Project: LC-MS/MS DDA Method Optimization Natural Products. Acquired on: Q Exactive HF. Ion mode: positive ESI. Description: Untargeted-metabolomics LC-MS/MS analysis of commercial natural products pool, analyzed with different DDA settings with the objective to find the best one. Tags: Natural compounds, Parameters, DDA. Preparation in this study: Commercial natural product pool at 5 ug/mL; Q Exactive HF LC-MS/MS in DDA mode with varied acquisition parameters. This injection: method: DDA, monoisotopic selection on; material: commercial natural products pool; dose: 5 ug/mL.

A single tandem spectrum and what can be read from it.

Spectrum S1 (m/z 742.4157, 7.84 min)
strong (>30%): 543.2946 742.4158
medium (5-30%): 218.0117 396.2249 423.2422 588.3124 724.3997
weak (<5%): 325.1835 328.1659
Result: [M+Na]+ of C40H57N5O7; probably Carfilzomib, CC(C)CC(NC(=O)C(CCc1ccccc1)NC(=O)CN1CCOCC1)C(=O)NC(Cc1ccccc1)C(=O)NC(CC(C)C)C(=O)C1(C)CO1 or a near isomer. Class: Polypeptides. (p = 0.72).
Possible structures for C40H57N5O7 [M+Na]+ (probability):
0.72 Carfilzomib, CC(C)CC(NC(=O)C(CCc1ccccc1)NC(=O)CN1CCOCC1)C(=O)NC(Cc1ccccc1)C(=O)NC(CC(C)C)C(=O)C1(C)CO1
0.28 something else
